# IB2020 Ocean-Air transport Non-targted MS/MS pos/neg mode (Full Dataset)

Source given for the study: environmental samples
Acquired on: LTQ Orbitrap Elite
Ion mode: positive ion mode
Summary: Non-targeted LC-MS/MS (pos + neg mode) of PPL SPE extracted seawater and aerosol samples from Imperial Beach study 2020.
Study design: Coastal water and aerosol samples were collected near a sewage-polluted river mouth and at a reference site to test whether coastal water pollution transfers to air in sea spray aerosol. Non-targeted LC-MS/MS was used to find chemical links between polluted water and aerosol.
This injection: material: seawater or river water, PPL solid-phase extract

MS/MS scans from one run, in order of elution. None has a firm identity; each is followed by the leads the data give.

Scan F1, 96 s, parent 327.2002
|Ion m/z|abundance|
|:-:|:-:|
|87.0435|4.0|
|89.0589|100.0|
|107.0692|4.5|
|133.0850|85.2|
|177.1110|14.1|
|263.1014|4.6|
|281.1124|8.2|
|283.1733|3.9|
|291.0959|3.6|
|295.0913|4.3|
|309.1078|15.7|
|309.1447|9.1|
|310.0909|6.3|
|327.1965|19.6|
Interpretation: Likely heptaethylene glycol, OCCOCCOCCOCCOCCOCCOCCO (C14H30O8, [M+H]+). Confidence 0.85.
Possible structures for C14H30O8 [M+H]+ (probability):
  0.85 heptaethylene glycol, OCCOCCOCCOCCOCCOCCOCCO
  0.15 something else
Assigned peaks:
  327.1965 precursor
  177.1110 C8H17O4+
  133.0850 C6H13O3+
  107.0692 C4H11O3+
  89.0589 C4H9O2+
  87.0435 C4H7O2+

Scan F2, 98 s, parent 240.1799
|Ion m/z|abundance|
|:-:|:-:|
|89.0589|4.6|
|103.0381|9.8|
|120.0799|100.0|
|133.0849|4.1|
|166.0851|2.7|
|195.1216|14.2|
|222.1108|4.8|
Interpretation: Ion formula C10H26NO5+; adduct and structure open. A better scan would help confirm this. Confidence 0.97.
Assigned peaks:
  195.1216 C8H19O5+ (C2H7N lost)
  103.0381 C4H7O3+
  89.0589 C4H9O2+

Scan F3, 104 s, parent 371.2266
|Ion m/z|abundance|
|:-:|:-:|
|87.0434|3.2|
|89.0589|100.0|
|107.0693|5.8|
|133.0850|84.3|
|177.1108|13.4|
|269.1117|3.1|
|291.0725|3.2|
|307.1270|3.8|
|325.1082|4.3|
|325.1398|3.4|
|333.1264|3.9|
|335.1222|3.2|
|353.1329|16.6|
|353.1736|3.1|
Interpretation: [M+H]+ of C16H34O9; best candidate, uncertain: Octaethylene glycol, OCCOCCOCCOCCOCCOCCOCCOCCO. A better scan would help confirm this. Confidence 0.70.
Possible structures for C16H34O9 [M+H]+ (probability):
  0.70 Octaethylene glycol, OCCOCCOCCOCCOCCOCCOCCOCCO
  0.30 something else
Assigned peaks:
  177.1108 C8H17O4+
  133.0850 C6H13O3+
  107.0693 C4H11O3+
  89.0589 C4H9O2+

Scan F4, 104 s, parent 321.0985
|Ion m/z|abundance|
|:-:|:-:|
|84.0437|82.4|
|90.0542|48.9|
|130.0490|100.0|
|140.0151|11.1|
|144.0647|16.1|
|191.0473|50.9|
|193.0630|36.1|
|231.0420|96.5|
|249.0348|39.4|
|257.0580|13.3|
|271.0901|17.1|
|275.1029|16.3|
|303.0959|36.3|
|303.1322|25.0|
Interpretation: Small ions: 130.0490 C5H8NO3+, 90.0542 C3H8NO2+, 84.0437 C4H6NO+. Formula: undetermined. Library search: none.

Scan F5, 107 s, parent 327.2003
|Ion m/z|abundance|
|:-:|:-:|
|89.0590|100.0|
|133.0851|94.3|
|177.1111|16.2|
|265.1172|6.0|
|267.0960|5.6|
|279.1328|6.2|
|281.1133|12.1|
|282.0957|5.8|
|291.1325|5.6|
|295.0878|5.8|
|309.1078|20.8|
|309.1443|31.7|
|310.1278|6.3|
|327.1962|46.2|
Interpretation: [M+H]+ of C14H30O8: heptaethylene glycol, OCCOCCOCCOCCOCCOCCOCCO. A better scan would help confirm this. Confidence 0.92.
Possible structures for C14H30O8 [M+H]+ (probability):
  0.92 heptaethylene glycol, OCCOCCOCCOCCOCCOCCOCCO
  0.08 something else
Assigned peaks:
  327.1962 precursor
  177.1111 C8H17O4+
  133.0851 C6H13O3+
  89.0590 C4H9O2+

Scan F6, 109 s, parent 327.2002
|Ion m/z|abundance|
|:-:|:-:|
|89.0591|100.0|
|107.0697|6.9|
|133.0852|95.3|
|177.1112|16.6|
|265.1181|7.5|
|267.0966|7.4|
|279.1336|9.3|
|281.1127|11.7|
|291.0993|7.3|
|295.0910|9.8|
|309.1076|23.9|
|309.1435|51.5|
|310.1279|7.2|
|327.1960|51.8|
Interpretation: Likely heptaethylene glycol, OCCOCCOCCOCCOCCOCCOCCO or a close isomer (C14H30O8, [M+H]+). Confidence 0.73.
Possible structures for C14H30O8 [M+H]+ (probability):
  0.23 heptaethylene glycol, OCCOCCOCCOCCOCCOCCOCCO
  0.77 something else
Assigned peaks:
  327.1960 precursor
  177.1112 C8H17O4+
  133.0852 C6H13O3+
  107.0697 C4H11O3+
  89.0591 C4H9O2+

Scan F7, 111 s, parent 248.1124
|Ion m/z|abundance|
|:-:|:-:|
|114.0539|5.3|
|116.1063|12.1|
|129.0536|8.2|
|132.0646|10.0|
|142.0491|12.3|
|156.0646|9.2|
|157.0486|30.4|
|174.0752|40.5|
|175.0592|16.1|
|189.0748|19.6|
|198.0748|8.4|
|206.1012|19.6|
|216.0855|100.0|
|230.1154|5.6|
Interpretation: Likely formula C10H17NO6 ([M+H]+, ion C10H18NO6+). Likely class: Carboxylic acids and derivatives. Confidence 0.85.
Assigned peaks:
  216.0855 C9H14NO5+ (CH4O lost)
  206.1012 C8H16NO5+ (C2H2O lost)
  198.0748 C9H12NO4+ (CH6O2 lost)
  189.0748 C8H13O5+ (C2H5NO lost)
  175.0592 C7H11O5+ (C3H7NO lost)
  174.0752 C7H12NO4+ (C3H6O2 lost)
  157.0486 C7H9O4+ (C3H9NO2 lost)
  156.0646 C7H10NO3+ (C3H8O3 lost)
  142.0491 C6H8NO3+
  132.0646 C5H10NO3+
  129.0536 C6H9O3+
  116.1063 C6H14NO+
  114.0539 C5H8NO2+

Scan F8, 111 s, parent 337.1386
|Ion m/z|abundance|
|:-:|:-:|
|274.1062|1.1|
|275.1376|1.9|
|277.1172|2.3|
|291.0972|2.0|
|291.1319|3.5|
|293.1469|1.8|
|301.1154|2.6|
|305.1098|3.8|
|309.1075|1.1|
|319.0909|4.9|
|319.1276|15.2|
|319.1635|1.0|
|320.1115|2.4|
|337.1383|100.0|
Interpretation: Best ion formula, uncertain: C16H21N2O6+. Confidence 0.85.
Assigned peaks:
  337.1383 precursor
  320.1115 C16H18NO6+ (NH3 lost)
  319.1276 C16H19N2O5+ (H2O lost)
  301.1154 C16H17N2O4+ (2 H2O lost)
  293.1469 C15H21N2O4+ (CO2 lost)
  291.1319 C15H19N2O4+ (CH2O2 lost)
  277.1172 C14H17N2O4+ (C2H4O2 lost)
  275.1376 C15H19N2O3+ (CH2O3 lost)
  274.1062 C15H16NO4+ (CH5NO2 lost)

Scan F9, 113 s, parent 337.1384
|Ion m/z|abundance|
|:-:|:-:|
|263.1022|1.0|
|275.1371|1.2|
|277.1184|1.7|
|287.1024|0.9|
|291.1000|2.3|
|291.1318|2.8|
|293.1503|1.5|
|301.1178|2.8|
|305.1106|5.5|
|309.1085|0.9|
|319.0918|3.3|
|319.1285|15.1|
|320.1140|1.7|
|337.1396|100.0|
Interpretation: Precursor loses CH4O to 305.1106, CH2O2 to 291.1318. Formula: undetermined. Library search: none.

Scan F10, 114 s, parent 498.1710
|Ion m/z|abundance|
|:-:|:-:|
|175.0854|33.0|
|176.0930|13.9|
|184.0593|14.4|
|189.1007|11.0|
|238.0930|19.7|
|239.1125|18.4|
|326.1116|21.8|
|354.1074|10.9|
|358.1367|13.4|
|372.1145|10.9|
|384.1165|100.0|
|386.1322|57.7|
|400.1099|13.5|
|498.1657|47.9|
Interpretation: Reads as calcium adduct ion (CaC17H34N2O12+). Confidence 0.53.

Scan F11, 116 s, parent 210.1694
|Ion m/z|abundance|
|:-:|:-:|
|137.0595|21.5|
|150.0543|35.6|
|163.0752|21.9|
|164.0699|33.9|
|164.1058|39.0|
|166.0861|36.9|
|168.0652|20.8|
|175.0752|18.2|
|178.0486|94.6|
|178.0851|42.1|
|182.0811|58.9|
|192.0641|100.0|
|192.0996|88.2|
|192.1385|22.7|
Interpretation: Best ion formula, uncertain: C9H24NO4+. Another ion of the same compound would help confirm this.

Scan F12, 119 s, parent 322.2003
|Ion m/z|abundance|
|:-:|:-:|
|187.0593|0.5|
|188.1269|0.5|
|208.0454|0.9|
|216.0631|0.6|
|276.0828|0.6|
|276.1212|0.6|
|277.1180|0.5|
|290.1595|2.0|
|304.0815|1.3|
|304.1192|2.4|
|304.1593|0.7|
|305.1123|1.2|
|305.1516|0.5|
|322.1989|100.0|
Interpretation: Best ion formula, uncertain: C18H28NO4+. A better scan would help confirm this.

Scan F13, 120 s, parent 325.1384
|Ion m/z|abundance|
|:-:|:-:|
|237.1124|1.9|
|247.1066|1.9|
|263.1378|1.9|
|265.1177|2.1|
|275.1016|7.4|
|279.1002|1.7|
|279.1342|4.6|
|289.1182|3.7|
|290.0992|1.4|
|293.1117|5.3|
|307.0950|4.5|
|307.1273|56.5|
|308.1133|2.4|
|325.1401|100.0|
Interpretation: Precursor loses H2O to 307.1273. Tentative formulas, best first: C15H21N2O6+, score 0.97. Top candidate: [M+H]+ of C15H20N2O6. Under C15H21N2O6+: main product ions: 307.1273 C15H19N2O5+, 293.1117 C14H17N2O5+, 275.1016 C14H15N2O4+. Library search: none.

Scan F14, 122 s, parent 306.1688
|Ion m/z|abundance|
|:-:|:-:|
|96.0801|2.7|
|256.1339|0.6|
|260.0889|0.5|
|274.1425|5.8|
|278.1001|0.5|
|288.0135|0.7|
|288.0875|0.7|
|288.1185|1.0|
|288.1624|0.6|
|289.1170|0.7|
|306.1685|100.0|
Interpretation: Best ion formula, uncertain: C17H24NO4+. A better scan would help confirm this. Confidence 0.69.
Assigned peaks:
  306.1685 precursor
  274.1425 C16H20NO3+ (CH4O lost)
  96.0801 C6H10N+

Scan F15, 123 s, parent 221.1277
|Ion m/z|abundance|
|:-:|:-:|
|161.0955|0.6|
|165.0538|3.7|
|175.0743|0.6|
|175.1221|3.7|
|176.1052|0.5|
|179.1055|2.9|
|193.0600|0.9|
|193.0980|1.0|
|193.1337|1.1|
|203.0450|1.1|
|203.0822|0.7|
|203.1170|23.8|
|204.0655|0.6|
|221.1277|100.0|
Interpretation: Likely formula C12H16N2O2 ([M+H]+, ion C12H17N2O2+). Confidence 0.78.
Possible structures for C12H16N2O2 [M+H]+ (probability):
  0.16 4-(5,6,7,8-tetrahydro-1,8-naphthyridin-2-yl)butanoic acid, O=C(O)CCCc1ccc2c(n1)NCCC2
  0.84 something else
Assigned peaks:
  221.1277 precursor
  203.1170 C12H15N2O+ (H2O lost)
  179.1055 C11H15O2+ (CH2N2 lost)
  175.1221 C11H15N2+ (CH2O2 lost)

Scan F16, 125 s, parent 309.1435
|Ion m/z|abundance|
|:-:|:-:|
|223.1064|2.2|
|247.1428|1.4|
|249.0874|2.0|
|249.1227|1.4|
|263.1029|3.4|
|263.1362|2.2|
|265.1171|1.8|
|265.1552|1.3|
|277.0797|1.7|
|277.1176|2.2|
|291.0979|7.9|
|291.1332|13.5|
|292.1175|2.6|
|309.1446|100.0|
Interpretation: Precursor loses H2O to 291.1332, CH4O to 277.1176, CH2O2 to 263.1362, C2H4O2 to 249.1227. Formula: undetermined. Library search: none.

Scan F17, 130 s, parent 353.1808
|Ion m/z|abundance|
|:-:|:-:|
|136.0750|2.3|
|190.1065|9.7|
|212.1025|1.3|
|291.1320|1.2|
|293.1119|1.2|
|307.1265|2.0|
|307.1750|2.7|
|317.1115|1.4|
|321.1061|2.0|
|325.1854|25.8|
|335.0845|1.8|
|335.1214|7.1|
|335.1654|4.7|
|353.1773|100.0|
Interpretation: Precursor loses CO to 325.1854, CH2O2 to 307.1750. Tentative formulas, best first: C16H25N4O5+, score 0.66. Top candidate: [M+H]+ of C16H24N4O5. Under C16H25N4O5+: fragment formulas: 325.1854 C15H25N4O4+, 307.1750 C15H23N4O3+, 307.1265 C15H19N2O5+, 293.1119 C14H17N2O5+, 291.1320 C15H19N2O4+, 190.1065 C8H16NO4+, 136.0750 C8H10NO+. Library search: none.

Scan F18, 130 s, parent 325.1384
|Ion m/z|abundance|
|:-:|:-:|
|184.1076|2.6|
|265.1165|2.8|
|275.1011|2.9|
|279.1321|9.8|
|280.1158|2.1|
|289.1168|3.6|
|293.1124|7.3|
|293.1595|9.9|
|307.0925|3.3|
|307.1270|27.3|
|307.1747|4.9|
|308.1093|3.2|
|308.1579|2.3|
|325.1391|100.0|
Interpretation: Likely formula C15H20N2O6 ([M+H]+, ion C15H21N2O6+). Confidence 0.77.
Assigned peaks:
  325.1391 precursor
  307.1270 C15H19N2O5+ (H2O lost)
  289.1168 C15H17N2O4+ (2 H2O lost)
  280.1158 C14H18NO5+ (CH3NO lost)
  279.1321 C14H19N2O4+ (CH2O2 lost)
  275.1011 C14H15N2O4+ (CH6O2 lost)
  265.1165 C13H17N2O4+ (C2H4O2 lost)

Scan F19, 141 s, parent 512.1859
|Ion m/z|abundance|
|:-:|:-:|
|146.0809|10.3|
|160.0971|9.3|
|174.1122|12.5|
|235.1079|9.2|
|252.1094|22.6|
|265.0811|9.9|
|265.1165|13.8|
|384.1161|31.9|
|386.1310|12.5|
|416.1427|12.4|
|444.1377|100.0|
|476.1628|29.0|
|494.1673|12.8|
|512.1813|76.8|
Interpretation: Reads as calcium adduct ion (CaC18H36N2O12+). Confidence 0.55.

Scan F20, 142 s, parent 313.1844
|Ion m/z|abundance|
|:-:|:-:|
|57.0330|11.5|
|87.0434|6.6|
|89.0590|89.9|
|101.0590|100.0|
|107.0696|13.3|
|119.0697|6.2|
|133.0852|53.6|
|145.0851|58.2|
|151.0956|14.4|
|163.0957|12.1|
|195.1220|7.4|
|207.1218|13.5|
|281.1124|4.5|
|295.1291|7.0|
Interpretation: Tentative formulas, best first: C13H29O8+, score 0.68. Top candidate: [M+H]+ of C13H28O8. Under C13H29O8+: main product ions: 207.1218 C9H19O5+, 195.1220 C8H19O5+, 163.0957 C7H15O4+, 151.0956 C6H15O4+, 145.0851 C7H13O3+, 133.0852 C6H13O3+, 119.0697 C5H11O3+, 107.0696 C4H11O3+, 101.0590 C5H9O2+, 89.0590 C4H9O2+, 87.0434 C4H7O2+, 57.0330 C3H5O+. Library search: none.

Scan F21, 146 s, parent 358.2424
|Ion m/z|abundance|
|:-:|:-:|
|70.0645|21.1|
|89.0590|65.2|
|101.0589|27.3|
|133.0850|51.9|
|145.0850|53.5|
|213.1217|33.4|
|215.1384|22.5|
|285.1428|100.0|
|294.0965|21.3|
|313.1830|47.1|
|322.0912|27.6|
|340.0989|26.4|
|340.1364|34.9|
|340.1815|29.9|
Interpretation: Best ion formula, uncertain: C15H36NO8+.

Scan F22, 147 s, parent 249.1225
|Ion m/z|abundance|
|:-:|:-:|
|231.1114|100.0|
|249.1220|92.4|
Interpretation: Likely formula C13H16N2O3 ([M+H]+, ion C13H17N2O3+). A better scan would help confirm this. Confidence 0.86.
Possible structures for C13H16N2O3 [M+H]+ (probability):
  0.09 COc1ccc(C(O)c2nccn2C)cc1OC
  0.03 (2,4-dimethoxyphenyl)-(1-methylimidazol-2-yl)methanol, COc1ccc(C(O)c2nccn2C)c(OC)c1
  0.88 something else
Assigned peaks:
  249.1220 precursor
  231.1114 C13H15N2O2+ (H2O lost)

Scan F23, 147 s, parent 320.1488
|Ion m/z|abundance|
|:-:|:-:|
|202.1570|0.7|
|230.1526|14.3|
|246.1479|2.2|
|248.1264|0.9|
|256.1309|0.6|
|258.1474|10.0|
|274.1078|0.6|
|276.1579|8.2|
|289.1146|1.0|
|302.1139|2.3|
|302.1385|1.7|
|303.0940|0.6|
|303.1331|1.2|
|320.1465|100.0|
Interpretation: Likely formula C17H21NO5 ([M+H]+, ion C17H22NO5+). Confidence 0.86.
Assigned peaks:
  320.1465 precursor
  302.1139 C17H18O5+•
  276.1579 C16H22NO3+ (CO2 lost)
  258.1474 C16H20NO2+ (CH2O3 lost)
  256.1309 C16H18NO2+ (CH2O2 + H2O lost)
  248.1264 C14H18NO3+ (C3H4O2 lost)
  246.1479 C15H20NO2+ (C2H2O3 lost)
  230.1526 C15H20NO+ (C2H2O4 lost)
  202.1570 C14H20N+

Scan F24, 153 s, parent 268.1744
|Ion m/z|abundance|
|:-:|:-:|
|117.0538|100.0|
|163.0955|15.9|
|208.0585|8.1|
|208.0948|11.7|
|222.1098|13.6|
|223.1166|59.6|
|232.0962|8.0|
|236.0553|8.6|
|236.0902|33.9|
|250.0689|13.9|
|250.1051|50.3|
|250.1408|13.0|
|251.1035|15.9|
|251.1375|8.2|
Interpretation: Likely formula C11H22O6 ([M+NH4]+, ion C11H26NO6+). A better scan would help confirm this. Confidence 0.76.
Assigned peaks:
  223.1166 C9H19O6+ (C2H7N lost)
  163.0955 C7H15O4+
  117.0538 C5H9O3+

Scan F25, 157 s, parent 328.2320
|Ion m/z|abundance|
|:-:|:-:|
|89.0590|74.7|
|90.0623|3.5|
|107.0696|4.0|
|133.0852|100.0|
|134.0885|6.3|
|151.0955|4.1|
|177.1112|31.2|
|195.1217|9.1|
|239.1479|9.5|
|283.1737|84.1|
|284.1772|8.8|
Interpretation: [M+NH4]+ of C14H30O7; best candidate, uncertain: CCOCCOCCOCCOCCOCCOCCO. Confidence 0.63.
Possible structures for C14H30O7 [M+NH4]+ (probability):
  0.63 CCOCCOCCOCCOCCOCCOCCO
  0.37 something else
Assigned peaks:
  283.1737 C12H27O7+ (C2H7N lost)
  239.1479 C10H23O6+ (C4H11NO lost)
  195.1217 C8H19O5+
  177.1112 C8H17O4+
  151.0955 C6H15O4+
  133.0852 C6H13O3+
  107.0696 C4H11O3+
  89.0590 C4H9O2+

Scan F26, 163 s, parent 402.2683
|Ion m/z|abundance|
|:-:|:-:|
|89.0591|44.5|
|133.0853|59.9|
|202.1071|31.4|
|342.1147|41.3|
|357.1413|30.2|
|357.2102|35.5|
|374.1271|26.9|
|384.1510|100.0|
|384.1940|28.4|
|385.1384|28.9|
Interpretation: Best ion formula, uncertain: C17H40NO9+. A better scan would help confirm this.

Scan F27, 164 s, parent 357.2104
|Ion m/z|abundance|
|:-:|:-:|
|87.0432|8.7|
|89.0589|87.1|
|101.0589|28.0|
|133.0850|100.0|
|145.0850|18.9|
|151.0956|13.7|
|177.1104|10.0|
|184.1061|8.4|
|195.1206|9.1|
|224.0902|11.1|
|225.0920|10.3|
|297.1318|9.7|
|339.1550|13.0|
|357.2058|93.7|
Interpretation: Tentative formulas, best first: C15H33O9+, score 0.60. Top candidate: [M+H]+ of C15H32O9. Under C15H33O9+: assigned ions: 195.1206 C8H19O5+, 177.1104 C8H17O4+, 151.0956 C6H15O4+, 145.0850 C7H13O3+, 133.0850 C6H13O3+, 101.0589 C5H9O2+, 89.0589 C4H9O2+, 87.0432 C4H7O2+. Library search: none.

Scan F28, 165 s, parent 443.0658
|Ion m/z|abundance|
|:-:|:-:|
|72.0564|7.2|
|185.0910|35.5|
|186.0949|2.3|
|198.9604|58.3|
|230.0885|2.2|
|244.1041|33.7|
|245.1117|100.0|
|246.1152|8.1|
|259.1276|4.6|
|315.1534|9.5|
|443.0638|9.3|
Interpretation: Tentative formulas, best first: C18H20ClN2O7S+, score 0.48. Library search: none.

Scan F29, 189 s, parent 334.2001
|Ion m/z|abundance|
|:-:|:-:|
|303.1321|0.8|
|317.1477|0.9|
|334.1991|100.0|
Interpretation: Ion formula C19H28NO4+; adduct and structure open. A better scan would help confirm this.
